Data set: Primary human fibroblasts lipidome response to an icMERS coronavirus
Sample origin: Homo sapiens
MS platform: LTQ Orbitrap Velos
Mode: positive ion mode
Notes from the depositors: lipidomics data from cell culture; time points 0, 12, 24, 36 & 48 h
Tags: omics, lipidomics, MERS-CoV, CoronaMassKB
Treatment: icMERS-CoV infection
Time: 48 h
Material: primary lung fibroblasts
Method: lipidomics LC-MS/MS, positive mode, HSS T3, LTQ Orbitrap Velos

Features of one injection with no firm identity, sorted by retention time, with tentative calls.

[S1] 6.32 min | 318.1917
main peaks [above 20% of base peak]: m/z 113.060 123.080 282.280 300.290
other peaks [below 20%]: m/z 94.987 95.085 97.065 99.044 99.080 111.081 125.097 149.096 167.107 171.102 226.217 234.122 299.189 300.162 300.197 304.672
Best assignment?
Ion formula probably C15H28NO6+. This spectrum alone may not be enough to confirm it. (p = 0.72).
Annotated peaks: 95.085 C7H11+; 97.065 C6H9O+; 99.044 C5H7O2+; 99.080 C6H11O+; 111.081 C7H11O+; 113.060 C6H9O2+; 123.080 C8H11O+; 125.097 C8H13O+; 149.096 C10H13O+; 167.107 C10H15O2+; 171.102 C9H15O3+

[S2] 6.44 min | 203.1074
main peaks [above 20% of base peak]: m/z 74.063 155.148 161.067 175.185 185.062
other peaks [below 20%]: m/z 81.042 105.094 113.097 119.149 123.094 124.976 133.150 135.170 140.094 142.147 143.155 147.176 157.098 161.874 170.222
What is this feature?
Formula: undetermined. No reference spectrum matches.

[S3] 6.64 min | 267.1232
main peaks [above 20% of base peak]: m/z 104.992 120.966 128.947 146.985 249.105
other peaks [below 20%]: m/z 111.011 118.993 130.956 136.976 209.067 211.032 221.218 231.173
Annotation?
Ion formula probably C14H19O5+. Another ion of the same compound would help confirm this. Some main peaks are unassigned, so the spectrum may be mixed.

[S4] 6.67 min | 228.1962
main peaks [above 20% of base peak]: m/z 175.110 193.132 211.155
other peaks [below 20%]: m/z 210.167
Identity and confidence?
Ion formula probably C13H26NO2+. This scan alone may not settle the call. Some main peaks are unassigned, so the spectrum may be mixed.

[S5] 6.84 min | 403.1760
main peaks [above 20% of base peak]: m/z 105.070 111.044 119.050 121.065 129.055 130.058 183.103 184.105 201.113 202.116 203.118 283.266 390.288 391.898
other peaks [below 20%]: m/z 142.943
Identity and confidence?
Ion formula probably C22H27O7+. This scan alone may not settle the call. (p = 0.83).
Annotated peaks: 105.070 C8H9+; 111.044 C6H7O2+; 119.050 C8H7O+; 121.065 C8H9O+; 129.055 C6H9O3+; 183.103 C10H15O3+; 201.113 C10H17O4+

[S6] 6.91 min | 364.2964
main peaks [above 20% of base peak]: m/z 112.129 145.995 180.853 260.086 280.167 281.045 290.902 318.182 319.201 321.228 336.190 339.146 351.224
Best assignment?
Ion formula probably C21H38N3O2+. This scan alone may not settle the call.

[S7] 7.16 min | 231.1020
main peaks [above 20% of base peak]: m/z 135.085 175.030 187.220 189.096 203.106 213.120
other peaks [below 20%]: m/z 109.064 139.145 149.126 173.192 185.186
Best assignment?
Ion formula probably C14H15O3+. Some main peaks are unassigned, so the spectrum may be mixed.

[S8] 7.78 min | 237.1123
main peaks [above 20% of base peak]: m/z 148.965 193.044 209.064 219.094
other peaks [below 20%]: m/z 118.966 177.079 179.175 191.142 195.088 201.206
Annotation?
Composition C13H17O4+; not identified further. This scan alone may not settle the call. Some main peaks are unassigned, so the spectrum may be mixed.

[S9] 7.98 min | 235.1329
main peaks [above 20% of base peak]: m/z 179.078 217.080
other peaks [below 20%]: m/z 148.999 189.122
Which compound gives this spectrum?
Ion formula probably C14H19O3+. Some main peaks are unassigned, so the spectrum may be mixed.

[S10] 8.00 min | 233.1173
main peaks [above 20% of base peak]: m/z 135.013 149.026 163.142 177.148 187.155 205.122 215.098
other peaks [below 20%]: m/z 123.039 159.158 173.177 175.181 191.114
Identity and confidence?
Ion formula probably C14H17O3+. Some main peaks are unassigned, so the spectrum may be mixed.

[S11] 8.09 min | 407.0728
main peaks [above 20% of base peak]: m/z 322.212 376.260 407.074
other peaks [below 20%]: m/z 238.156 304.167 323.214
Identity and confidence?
Ion formula probably C20H16NaO8+. Another ion of the same compound would help confirm this. Some main peaks are unassigned, so the spectrum may be mixed.

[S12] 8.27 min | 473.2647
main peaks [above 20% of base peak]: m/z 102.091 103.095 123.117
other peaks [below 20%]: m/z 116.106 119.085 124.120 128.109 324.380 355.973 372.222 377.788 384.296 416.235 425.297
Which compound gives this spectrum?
By mass alone: 123.117 C9H15+, 119.085 C9H11+, 102.091 C5H12NO+. Formula: undetermined. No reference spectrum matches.

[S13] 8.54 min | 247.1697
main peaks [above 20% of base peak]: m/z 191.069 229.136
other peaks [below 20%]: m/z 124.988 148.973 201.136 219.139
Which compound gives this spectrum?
Composition C16H23O2+; not identified further. This scan alone may not settle the call. Some main peaks are unassigned, so the spectrum may be mixed.

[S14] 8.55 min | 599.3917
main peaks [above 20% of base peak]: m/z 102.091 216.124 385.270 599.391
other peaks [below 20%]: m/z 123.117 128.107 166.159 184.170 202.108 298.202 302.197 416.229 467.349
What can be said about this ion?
By mass alone: 166.159 C11H20N+, 128.107 C7H14NO+, 123.117 C9H15+, 102.091 C5H12NO+. Tentative formulas, best first: C31H55N2O9+ 0.46. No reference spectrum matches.

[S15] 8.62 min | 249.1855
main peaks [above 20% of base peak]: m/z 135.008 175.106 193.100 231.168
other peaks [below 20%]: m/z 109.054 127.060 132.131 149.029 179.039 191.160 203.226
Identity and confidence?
Composition C16H25O2+; not identified further. This scan alone may not settle the call. Some main peaks are unassigned, so the spectrum may be mixed.

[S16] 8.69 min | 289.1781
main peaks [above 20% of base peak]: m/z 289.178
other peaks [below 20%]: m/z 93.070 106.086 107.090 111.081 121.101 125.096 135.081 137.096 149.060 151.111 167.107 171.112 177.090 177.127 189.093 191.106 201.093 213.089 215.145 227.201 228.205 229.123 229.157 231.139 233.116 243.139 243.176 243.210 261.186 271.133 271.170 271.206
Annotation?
By mass alone: 167.107 C10H15O2+, 137.096 C9H13O+, 125.096 C8H13O+, 121.101 C9H13+. Formula: undetermined. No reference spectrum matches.
